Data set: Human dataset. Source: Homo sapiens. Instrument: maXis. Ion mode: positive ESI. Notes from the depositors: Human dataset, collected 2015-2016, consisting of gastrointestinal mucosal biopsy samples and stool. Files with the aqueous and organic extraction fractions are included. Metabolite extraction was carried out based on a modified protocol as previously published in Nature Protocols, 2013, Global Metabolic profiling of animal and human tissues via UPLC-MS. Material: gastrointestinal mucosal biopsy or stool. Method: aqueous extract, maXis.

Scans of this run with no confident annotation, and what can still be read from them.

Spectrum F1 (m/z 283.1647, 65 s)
strong (>30%): 183.1126 [C9H15N2O2+] 283.1642 [C14H23N2O4+ (precursor)]
medium (5-30%): 137.0610 165.0547 [C9H9O3+] 184.1143 195.1122 [C10H15N2O2+ (loss of C4H8O2)]
weak (<5%): 101.0611 110.0586 119.0504 120.0792 123.0452 129.1034 137.1053 149.1025 165.1027 [C9H13N2O+] 166.0535 176.0834 176.1056 177.1005 181.0977 [C9H13N2O2+] 182.0791 194.0813 [C10H12NO3+ (loss of C4H11NO)] 197.0900 238.1618 266.1199 281.1528
Call: Tentative composition C14H23N2O4+.

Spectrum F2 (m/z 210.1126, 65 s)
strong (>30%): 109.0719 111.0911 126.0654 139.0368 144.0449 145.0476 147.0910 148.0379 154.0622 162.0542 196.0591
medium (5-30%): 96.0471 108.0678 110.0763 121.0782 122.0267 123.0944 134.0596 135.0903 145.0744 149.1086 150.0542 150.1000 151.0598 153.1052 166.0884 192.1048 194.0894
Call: Tentative composition C11H16NO3+. A better scan would help confirm this. Some main peaks are unassigned, so the spectrum may be mixed.

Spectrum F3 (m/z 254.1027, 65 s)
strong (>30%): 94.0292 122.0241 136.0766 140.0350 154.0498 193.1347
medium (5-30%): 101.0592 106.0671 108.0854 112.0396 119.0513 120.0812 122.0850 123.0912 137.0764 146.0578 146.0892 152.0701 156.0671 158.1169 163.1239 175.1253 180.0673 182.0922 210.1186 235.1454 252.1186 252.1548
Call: Tentative composition C12H16NO5+. A better scan would help confirm this.

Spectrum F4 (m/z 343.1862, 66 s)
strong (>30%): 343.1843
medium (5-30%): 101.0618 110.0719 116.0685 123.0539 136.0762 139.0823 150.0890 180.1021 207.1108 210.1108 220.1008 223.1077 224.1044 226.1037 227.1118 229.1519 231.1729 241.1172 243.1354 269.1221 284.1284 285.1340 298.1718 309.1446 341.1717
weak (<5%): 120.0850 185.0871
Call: Low-mass fragments fit 136.0762 C8H10NO+. Commonly read as 136.0762 (tyrosine immonium), though other structures fit. No formula scored well. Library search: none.

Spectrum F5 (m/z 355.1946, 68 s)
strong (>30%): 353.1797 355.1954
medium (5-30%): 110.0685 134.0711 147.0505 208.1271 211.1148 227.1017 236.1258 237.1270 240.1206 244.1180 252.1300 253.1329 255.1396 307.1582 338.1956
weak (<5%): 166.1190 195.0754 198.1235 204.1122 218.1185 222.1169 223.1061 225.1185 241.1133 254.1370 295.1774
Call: Low-mass fragments fit 134.0711 C7H8N3+. No formula scored well. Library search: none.

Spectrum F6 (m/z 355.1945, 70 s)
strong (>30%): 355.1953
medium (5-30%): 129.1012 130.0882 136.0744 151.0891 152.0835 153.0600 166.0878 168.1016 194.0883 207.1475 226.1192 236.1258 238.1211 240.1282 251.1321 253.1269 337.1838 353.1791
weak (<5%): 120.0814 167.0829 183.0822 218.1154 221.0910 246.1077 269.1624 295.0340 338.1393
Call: Losses from the precursor: H2O to 337.1838. No formula scored well. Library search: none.

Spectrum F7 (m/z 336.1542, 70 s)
strong (>30%): 246.1227 [C13H16N3O2+ (loss of C3H6O3)] 258.1214 [C11H18N2O5+•] 276.1346 [C14H18N3O3+ (loss of C2H4O2)]
medium (5-30%): 111.0545 [C5H7N2O+] 120.0809 [C8H10N+] 136.0739 167.0847 [C13H11+] 175.1107 [C12H15O+] 176.0815 [C9H10N3O+] 180.1017 [C10H14NO2+] 182.0811 [C9H12NO3+] 191.0853 [C15H11+] 202.1282 207.1144 216.1114 229.1178 [C10H17N2O4+] 230.1301 [C15H18O2+•] 240.1128 [C14H14N3O+ (loss of C2H8O4)] 259.1260 262.1173 [C13H16N3O3+ (loss of C3H6O2)] 272.1317 282.1259 285.0471 291.1332 [C15H19N2O4+ (loss of CH3NO)] 300.1331 [C16H18N3O3+ (loss of 2 H2O)] 316.1863 318.1427 336.1543 [C16H22N3O5+ (precursor)]
Call: Ion C16H22N3O5+, likely [M+H]+ of C16H21N3O5; structure open.

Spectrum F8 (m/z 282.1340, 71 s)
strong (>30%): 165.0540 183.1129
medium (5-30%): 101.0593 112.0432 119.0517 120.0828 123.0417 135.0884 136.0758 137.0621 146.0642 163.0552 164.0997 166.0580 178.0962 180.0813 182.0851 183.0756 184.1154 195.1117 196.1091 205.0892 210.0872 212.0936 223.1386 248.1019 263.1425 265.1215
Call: Tentative composition C14H20NO5+. A better scan would help confirm this.

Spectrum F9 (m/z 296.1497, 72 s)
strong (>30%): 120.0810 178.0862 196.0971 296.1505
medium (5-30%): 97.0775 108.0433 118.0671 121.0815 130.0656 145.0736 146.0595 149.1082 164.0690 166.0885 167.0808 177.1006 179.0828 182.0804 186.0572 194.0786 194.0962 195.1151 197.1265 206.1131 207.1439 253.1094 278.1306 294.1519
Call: Tentative composition C15H22NO5+. A better scan would help confirm this.

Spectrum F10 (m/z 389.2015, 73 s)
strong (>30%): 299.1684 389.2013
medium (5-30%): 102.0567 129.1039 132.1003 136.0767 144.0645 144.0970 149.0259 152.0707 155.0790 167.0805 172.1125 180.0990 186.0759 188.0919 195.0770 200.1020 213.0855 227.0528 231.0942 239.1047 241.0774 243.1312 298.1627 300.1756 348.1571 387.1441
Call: Low-mass fragments fit 172.1125 C12H14N+, 152.0707 C8H10NO2+. No formula scored well. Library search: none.

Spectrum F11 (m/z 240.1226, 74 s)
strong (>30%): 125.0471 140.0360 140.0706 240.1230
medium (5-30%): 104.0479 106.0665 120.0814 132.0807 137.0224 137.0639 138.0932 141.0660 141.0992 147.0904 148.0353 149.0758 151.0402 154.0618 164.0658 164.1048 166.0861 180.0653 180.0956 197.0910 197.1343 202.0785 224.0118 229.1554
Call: Tentative composition C12H18NO4+.

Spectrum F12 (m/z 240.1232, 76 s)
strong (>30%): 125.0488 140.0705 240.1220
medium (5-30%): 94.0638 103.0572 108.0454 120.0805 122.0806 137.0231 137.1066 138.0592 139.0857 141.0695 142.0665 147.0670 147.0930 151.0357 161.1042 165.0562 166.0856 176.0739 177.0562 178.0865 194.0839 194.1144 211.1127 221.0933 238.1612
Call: Tentative composition C12H18NO4+. A better scan would help confirm this.

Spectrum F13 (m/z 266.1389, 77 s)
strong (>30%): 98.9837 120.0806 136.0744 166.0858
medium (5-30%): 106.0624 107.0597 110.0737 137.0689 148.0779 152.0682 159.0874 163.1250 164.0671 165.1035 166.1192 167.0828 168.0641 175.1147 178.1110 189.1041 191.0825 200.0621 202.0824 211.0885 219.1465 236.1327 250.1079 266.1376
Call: Tentative composition C14H20NO4+. A better scan would help confirm this. Some main peaks are unassigned, so the spectrum may be mixed.

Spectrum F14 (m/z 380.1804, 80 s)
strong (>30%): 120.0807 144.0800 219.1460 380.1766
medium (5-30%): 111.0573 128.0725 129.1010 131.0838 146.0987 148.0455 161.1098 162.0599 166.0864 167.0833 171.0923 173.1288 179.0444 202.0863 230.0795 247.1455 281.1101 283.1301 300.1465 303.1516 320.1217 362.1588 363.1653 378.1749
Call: Tentative composition C18H26N3O6+.

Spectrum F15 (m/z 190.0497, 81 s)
strong (>30%): 116.0505 144.0438 [C9H6NO+ (loss of CH2O2)] 162.0554 [C9H8NO2+ (loss of CO)]
medium (5-30%): 94.0690 100.9342 101.0418 106.0767 109.0643 111.0846 118.0664 121.0834 127.0031 128.0516 130.0657 142.1612 143.0677 145.0527 [C9H7NO+•] 145.0829 146.0607 [C9H8NO+ (loss of CO2)] 147.0094 147.0287 151.0394 [C8H7O3+ (loss of C2HN)] 151.0717 152.0959 157.9899 163.0614 186.0405 190.0532
Call: Ion C10H8NO3+, likely [M+H]+ of C10H7NO3; structure open.
Candidates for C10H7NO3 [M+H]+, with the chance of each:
- Kynurenic acid, O=C(O)c1cc(=O)c2ccccc2[nH]1: 0.10
- 8-hydroxy-2-quinolinecarboxylic acid, O=C(O)c1ccc2cccc(O)c2n1: 0.06
- not listed: 0.84
